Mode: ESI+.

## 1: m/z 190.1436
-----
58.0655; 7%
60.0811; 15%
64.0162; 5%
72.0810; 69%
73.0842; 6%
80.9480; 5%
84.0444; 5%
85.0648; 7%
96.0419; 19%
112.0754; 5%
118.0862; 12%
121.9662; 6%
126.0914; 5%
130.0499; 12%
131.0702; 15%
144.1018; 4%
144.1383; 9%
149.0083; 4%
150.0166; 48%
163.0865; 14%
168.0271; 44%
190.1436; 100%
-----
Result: Ion C9H20NO3+, likely [M+H]+ of C9H19NO3; structure open. RT = 21 s

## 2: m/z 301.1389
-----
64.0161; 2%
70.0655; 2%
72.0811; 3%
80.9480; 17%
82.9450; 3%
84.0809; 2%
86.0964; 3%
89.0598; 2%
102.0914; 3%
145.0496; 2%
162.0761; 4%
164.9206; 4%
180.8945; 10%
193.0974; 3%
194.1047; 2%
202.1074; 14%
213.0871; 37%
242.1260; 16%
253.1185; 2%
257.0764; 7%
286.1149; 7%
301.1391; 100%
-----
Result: Ion C13H21N2O6+, likely [M+H]+ of C13H20N2O6; structure open. Likely class: Carboxylic acids and derivatives. Estimated probability 0.88. RT = 27 s.
Chance of each structure for C13H20N2O6 [M+H]+: COC1=C(NC=CCO)CC(O)(CO)CC1=NCC(=O)O (in silico) (8%); CC=CNC1=C(OC)C(=NCC(=O)O)C(O)C(O)(CO)C1 (in silico) (3%); other (89%)
Fragment ions: 301.1391 = C13H21N2O6+ precursor; 286.1149 = C12H18N2O6+•; 257.0764 = C10H13N2O6+ (loss of C3H8); 253.1185 = C12H17N2O4+ (loss of CH4O2); 242.1260 = C11H18N2O4+•; 213.0871 = C9H13N2O4+ (loss of C4H8O2); 202.1074 = C9H16NO4+ (loss of C4H5NO2); 193.0974 = C10H13N2O2+; 162.0761 = C6H12NO4+; 145.0496 = C6H9O4+; 102.0914 = C5H12NO+; 89.0598 = C4H9O2+; 86.0964 = C5H12N+; 84.0809 = C5H10N+; 72.0811 = C4H10N+; 70.0655 = C4H8N+

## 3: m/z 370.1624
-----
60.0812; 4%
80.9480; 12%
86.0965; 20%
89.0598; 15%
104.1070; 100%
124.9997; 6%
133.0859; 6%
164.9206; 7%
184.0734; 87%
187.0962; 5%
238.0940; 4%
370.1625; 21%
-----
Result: A weak lead: LPC 6:1;O, C14H28NO8P, [M+H]+. Estimated probability 0.84. RT = 29 s.
Fragment ions: 370.1625 = C14H29NO8P+ precursor; 187.0962 = C9H15O4+; 184.0734 = C5H15NO4P+; 124.9997 = C2H6O4P+; 104.1070 = C5H14NO+; 89.0598 = C4H9O2+; 86.0965 = C5H12N+; 60.0812 = C3H10N+

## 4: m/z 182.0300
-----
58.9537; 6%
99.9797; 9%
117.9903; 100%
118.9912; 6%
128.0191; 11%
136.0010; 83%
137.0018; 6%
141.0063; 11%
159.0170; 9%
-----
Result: Ranked ion formulas (unconfirmed): C5H12NO2S2+ 0.22. RT = 18 s

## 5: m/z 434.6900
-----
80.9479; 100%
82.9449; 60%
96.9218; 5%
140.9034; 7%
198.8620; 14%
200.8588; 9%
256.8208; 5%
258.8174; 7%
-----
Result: Likely inorganic or metal-containing ion. Estimated probability 0.80. RT = 19 s

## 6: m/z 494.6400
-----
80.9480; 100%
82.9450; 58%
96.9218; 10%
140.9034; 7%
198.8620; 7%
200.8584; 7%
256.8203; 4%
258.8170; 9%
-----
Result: Likely inorganic or metal-containing ion. Estimated probability 0.65. RT = 19 s

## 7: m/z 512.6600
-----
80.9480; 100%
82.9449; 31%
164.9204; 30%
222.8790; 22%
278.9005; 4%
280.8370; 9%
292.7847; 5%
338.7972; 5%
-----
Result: Likely inorganic or metal-containing ion. Estimated probability 0.65. RT = 20 s

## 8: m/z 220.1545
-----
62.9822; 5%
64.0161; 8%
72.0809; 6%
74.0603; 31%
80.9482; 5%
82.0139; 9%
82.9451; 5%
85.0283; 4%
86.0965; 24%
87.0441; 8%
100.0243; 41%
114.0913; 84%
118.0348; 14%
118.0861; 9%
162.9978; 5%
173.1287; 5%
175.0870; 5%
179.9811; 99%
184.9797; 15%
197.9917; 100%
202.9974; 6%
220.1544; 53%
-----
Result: Ion formula probably C10H22NO4+. This scan alone may not settle the call. Some main peaks are unassigned, so the spectrum may be mixed. RT = 23 s

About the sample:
Source given for the study: environmental samples
Acquired on: Q Exactive
Preparation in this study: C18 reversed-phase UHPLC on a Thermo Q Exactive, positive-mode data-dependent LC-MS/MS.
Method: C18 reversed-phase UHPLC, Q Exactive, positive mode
Study: EMP 500 Metabolomics
